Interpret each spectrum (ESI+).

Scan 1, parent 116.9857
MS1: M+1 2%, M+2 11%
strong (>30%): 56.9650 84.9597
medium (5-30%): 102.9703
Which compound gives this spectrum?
Likely inorganic or metal-containing ion. Elutes at 785 s. Energy setting: 60.

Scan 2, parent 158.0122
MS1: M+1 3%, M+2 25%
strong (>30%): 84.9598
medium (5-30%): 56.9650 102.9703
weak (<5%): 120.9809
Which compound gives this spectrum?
Reads as calcium adduct ion (CaC4H8NO3+). Elutes at 785 s. Energy setting: 60.

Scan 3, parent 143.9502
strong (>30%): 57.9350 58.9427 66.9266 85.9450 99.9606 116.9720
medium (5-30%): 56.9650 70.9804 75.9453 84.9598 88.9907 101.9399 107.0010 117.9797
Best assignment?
Likely inorganic or metal-containing ion. The spectrum may be mixed. Elutes at 785 s. Energy setting: 60.

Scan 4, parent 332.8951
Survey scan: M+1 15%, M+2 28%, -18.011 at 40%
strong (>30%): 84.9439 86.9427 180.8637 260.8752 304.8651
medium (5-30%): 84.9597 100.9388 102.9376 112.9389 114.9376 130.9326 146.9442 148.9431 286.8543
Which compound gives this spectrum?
Likely inorganic or metal-containing ion. Elutes at 785 s. Energy setting: 60.

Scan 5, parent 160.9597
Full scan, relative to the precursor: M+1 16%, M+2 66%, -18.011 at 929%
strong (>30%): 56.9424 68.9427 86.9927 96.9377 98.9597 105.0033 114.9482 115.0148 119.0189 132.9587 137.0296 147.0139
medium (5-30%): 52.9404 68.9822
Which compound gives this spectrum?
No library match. No formula scored well. Elutes at 785 s. Energy setting: 60.

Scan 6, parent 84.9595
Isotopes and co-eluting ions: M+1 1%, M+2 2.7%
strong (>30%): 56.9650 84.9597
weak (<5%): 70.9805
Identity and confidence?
Likely inorganic or metal-containing ion. Elutes at 786 s. Energy setting: 60.

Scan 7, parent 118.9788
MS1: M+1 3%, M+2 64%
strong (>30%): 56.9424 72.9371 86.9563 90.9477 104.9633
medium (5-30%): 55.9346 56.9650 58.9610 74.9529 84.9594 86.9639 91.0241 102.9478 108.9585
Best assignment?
Likely inorganic or metal-containing ion. Elutes at 786 s. Energy setting: 60.

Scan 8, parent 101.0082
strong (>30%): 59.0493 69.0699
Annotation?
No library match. No formula scored well. The spectrum may be mixed. Elutes at 786 s. Energy setting: 60.

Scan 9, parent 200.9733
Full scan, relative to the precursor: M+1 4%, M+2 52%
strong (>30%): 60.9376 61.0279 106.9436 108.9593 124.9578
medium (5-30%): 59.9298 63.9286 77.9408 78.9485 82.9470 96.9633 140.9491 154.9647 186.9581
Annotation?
Likely inorganic or metal-containing ion. Elutes at 786 s. Energy setting: 60.

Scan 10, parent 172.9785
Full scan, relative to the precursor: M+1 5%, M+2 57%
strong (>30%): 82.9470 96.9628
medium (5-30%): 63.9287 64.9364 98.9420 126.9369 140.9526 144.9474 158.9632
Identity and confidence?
Likely inorganic or metal-containing ion. Elutes at 786 s. Energy setting: 60.

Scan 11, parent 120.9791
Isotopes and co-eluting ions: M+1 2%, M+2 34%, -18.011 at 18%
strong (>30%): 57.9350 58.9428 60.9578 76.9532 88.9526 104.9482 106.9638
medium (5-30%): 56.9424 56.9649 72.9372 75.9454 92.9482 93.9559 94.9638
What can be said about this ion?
Likely inorganic or metal-containing ion. Elutes at 786 s. Energy setting: 60.

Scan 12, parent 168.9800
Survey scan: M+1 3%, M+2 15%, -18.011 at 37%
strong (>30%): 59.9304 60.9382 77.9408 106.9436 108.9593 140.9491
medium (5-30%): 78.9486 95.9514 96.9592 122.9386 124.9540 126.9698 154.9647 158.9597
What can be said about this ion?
Likely inorganic or metal-containing ion. Elutes at 786 s. Energy setting: 60.

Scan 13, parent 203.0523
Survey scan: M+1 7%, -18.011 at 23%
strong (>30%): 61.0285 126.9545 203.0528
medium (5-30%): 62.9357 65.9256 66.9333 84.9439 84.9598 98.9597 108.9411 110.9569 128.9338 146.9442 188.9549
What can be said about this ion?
Likely inorganic or metal-containing ion. Elutes at 786 s. Energy setting: 60.

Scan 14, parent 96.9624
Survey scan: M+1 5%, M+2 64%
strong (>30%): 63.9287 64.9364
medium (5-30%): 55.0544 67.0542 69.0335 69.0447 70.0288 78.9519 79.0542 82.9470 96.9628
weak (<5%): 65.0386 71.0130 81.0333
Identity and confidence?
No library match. No formula scored well. Precursor loses CH4O to 64.9364. Elutes at 787 s. Energy setting: 60.

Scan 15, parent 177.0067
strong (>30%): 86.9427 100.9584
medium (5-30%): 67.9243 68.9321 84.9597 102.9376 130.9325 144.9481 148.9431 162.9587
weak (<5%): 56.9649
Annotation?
Likely inorganic or metal-containing ion. The spectrum may be mixed. Elutes at 787 s. Energy setting: 60.

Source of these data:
Mass spectrometer: Thermo Q Exactive Orbitrap
Study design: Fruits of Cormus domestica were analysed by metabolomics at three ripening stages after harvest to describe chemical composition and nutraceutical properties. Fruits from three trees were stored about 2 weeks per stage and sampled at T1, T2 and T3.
Sample: run type: pooled QC; method: positive mode, data-dependent top5 MS2; material: Plant; chromatography: Reversed phase; ACQUITY UPLC BEH C18 (100 x 2.1mm,1.7um)
Data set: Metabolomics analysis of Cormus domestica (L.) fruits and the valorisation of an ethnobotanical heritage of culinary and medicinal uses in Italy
